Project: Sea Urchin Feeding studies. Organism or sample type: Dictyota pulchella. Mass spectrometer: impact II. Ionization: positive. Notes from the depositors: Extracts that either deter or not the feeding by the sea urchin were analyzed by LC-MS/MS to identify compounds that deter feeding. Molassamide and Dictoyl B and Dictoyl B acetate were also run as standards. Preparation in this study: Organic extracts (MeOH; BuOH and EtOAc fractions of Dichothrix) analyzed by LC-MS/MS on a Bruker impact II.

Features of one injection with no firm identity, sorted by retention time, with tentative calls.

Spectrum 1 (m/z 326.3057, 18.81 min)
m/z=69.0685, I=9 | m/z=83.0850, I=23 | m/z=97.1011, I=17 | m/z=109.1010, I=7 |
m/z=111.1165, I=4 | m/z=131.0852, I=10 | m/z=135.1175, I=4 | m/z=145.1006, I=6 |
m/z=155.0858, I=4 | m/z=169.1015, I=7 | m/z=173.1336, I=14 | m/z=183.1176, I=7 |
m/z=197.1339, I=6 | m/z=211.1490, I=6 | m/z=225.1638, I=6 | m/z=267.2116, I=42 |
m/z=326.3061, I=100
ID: Best ion formula, uncertain: C20H40NO2+.

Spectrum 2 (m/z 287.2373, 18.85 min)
m/z=81.0693, I=13 <C6H9+> | m/z=95.0855, I=27 <C7H11+> | m/z=119.0857, I=27 <C9H11+> | m/z=123.1168, I=20 <C9H15+> |
m/z=133.1013, I=21 | m/z=135.1171, I=18 | m/z=143.0853, I=16 <C11H11+> | m/z=145.1014, I=23 |
m/z=147.1168, I=30 | m/z=157.1015, I=18 | m/z=159.1168, I=16 | m/z=161.1327, I=12 <C12H17+> |
m/z=171.1174, I=21 | m/z=173.1329, I=16 | m/z=185.1327, I=22 | m/z=199.1487, I=18 |
m/z=213.1643, I=15 | m/z=227.1801, I=16 | m/z=267.2123, I=13 | m/z=269.2273, I=100 |
m/z=285.2222, I=25 | m/z=287.2374, I=89 <C20H31O+ (precursor)>
ID: Composition C20H31O+; not identified further.

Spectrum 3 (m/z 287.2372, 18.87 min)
m/z=81.0696, I=16 <C6H9+> | m/z=95.0852, I=26 <C7H11+> | m/z=105.0698, I=25 <C8H9+> | m/z=109.1016, I=15 <C8H13+> |
m/z=119.0858, I=28 <C9H11+> | m/z=123.1168, I=21 <C9H15+> | m/z=131.0855, I=23 | m/z=145.1013, I=25 |
m/z=147.1169, I=33 | m/z=157.1011, I=17 | m/z=159.1170, I=20 | m/z=161.1319, I=11 <C12H17+> |
m/z=171.1170, I=18 | m/z=173.1327, I=18 | m/z=175.1493, I=10 | m/z=185.1329, I=20 |
m/z=199.1489, I=18 | m/z=213.1637, I=15 <C16H21+> | m/z=227.1802, I=9 | m/z=269.2270, I=100 |
m/z=285.2227, I=26 | m/z=287.2371, I=89 <C20H31O+ (precursor)>
ID: Composition C20H31O+; not identified further.

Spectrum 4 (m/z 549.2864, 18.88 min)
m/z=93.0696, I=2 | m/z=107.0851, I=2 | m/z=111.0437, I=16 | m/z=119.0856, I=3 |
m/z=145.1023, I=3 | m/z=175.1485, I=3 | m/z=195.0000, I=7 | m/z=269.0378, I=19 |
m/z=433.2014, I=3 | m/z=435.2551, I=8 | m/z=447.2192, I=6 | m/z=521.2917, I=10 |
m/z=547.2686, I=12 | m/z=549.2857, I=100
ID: Precursor loses CO to 521.2917. Low-mass fragments fit 119.0856 C9H11+, 111.0437 C6H7O2+, 107.0851 C8H11+, 93.0696 C7H9+. No confident formula. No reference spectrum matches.

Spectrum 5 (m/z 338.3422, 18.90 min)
m/z=69.0691, I=6 <C5H9+> | m/z=81.0694, I=6 <C6H9+> | m/z=83.0848, I=12 <C6H11+> | m/z=95.0850, I=7 <C7H11+> |
m/z=97.1008, I=10 <C7H13+> | m/z=109.1011, I=5 <C8H13+> | m/z=114.0913, I=6 <C6H12NO+> | m/z=125.0964, I=3 <C8H13O+> |
m/z=135.1172, I=5 | m/z=149.1325, I=3 <C11H17+> | m/z=163.1485, I=2 <C12H19+> | m/z=170.1557, I=2 |
m/z=198.1864, I=2 | m/z=226.2169, I=2 | m/z=254.2480, I=2 <C16H32NO+> | m/z=303.3055, I=8 |
m/z=321.3161, I=19 | m/z=338.3421, I=100 <C22H44NO+ (precursor)>
ID: Composition C22H44NO+; not identified further. Likely class: Fatty Acyls.

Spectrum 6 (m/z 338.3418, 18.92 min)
m/z=69.0691, I=7 <C5H9+> | m/z=71.0849, I=3 <C5H11+> | m/z=81.0694, I=8 <C6H9+> | m/z=83.0850, I=15 <C6H11+> |
m/z=86.0597, I=3 <C4H8NO+> | m/z=93.0695, I=6 <C7H9+> | m/z=95.0855, I=9 <C7H11+> | m/z=97.1010, I=13 <C7H13+> |
m/z=100.0758, I=7 <C5H10NO+> | m/z=107.0858, I=5 <C8H11+> | m/z=109.1013, I=5 <C8H13+> | m/z=111.0804, I=5 <C7H11O+> |
m/z=114.0915, I=6 <C6H12NO+> | m/z=121.1013, I=5 | m/z=125.0967, I=3 <C8H13O+> | m/z=135.1172, I=5 |
m/z=139.1122, I=2 <C9H15O+> | m/z=149.1329, I=3 <C11H17+> | m/z=163.1490, I=2 | m/z=303.3058, I=8 |
m/z=321.3165, I=19 | m/z=338.3427, I=100 <C22H44NO+ (precursor)>
ID: A weak lead: FA 22:1 amide, C22H43NO, [M+H]+.

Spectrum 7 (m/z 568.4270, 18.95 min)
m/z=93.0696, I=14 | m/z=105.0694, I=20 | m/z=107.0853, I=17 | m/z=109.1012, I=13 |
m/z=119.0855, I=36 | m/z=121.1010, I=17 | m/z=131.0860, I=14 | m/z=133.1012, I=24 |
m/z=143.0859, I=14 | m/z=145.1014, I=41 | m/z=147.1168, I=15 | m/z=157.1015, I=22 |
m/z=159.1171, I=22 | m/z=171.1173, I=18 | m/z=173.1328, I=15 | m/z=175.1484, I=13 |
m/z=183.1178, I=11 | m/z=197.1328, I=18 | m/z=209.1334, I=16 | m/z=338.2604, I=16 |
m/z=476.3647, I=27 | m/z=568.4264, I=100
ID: Low-mass fragments fit 119.0855 C9H11+, 109.1012 C8H13+, 107.0853 C8H11+, 105.0694 C8H9+, 93.0696 C7H9+. No confident formula. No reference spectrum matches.

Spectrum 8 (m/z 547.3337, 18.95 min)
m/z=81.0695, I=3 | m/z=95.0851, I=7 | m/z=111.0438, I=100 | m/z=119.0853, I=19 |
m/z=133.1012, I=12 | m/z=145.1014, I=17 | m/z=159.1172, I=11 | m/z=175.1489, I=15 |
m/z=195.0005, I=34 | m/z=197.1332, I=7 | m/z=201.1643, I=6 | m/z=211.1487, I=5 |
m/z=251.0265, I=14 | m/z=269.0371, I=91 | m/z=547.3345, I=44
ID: Low-mass fragments fit 119.0853 C9H11+, 111.0438 C6H7O2+, 95.0851 C7H11+. No confident formula. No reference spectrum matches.

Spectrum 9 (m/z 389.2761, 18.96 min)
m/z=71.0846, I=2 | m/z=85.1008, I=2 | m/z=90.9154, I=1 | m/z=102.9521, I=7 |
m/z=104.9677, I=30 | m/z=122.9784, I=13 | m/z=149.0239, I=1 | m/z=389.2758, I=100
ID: Low-mass fragments fit 85.1008 C6H13+, 71.0846 C5H11+. No confident formula. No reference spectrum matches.

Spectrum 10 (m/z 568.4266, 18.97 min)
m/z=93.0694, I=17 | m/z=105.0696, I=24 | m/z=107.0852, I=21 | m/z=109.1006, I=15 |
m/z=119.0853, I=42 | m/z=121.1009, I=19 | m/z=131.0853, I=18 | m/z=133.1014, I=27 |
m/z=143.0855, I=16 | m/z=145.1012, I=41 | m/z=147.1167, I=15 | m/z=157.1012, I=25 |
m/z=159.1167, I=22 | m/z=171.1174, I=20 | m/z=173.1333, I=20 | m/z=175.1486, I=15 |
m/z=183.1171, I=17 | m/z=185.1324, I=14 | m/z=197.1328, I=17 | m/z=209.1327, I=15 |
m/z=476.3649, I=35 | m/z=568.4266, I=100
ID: Low-mass fragments fit 143.0855 C11H11+, 119.0853 C9H11+, 109.1006 C8H13+, 107.0852 C8H11+, 105.0696 C8H9+, 93.0694 C7H9+. No confident formula. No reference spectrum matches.

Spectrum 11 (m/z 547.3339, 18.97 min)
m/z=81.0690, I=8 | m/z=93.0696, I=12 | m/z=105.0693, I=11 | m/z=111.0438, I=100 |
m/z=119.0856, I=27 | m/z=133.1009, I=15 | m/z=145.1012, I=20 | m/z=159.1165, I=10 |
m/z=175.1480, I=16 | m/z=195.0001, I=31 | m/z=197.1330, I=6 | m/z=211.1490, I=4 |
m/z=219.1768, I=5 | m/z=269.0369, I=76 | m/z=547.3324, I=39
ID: Low-mass fragments fit 119.0856 C9H11+, 111.0438 C6H7O2+, 105.0693 C8H9+, 93.0696 C7H9+, 81.0690 C6H9+. No confident formula. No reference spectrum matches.

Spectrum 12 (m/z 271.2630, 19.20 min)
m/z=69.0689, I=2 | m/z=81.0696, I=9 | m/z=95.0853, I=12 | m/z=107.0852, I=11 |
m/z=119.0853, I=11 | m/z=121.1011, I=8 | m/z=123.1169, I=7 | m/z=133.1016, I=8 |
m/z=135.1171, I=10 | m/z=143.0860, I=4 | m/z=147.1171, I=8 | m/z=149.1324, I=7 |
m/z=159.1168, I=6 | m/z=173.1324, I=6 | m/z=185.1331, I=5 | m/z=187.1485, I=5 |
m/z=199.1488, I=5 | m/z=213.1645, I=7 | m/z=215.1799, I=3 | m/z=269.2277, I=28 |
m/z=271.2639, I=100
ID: Ion C17H35O2+, likely [M+H]+ of C17H34O2; structure open.

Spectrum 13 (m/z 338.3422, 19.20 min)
m/z=69.0687, I=4 | m/z=83.0852, I=13 <C6H11+> | m/z=95.0850, I=10 <C7H11+> | m/z=97.1012, I=13 <C7H13+> |
m/z=114.0912, I=6 <C6H12NO+> | m/z=149.1337, I=4 | m/z=321.3157, I=12 <C22H41O+> | m/z=338.3424, I=100 <C22H44NO+ (precursor)>
ID: Ion C22H44NO+, likely [M+H]+ of C22H43NO; structure open.

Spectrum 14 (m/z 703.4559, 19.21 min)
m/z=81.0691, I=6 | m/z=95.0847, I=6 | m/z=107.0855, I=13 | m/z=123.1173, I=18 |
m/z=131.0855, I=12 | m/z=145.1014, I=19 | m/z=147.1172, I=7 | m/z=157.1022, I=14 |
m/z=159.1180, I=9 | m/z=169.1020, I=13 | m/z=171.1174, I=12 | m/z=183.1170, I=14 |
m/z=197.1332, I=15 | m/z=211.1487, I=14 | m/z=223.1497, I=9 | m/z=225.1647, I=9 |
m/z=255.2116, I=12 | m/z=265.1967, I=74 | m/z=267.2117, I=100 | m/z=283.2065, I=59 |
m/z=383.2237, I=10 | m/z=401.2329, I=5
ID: Low-mass fragments fit 107.0855 C8H11+, 95.0847 C7H11+, 81.0691 C6H9+. No confident formula. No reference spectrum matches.

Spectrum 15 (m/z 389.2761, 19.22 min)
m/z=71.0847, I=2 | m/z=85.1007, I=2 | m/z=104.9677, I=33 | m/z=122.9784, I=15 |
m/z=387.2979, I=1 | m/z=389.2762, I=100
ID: Low-mass fragments fit 85.1007 C6H13+, 71.0847 C5H11+. No confident formula. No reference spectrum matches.
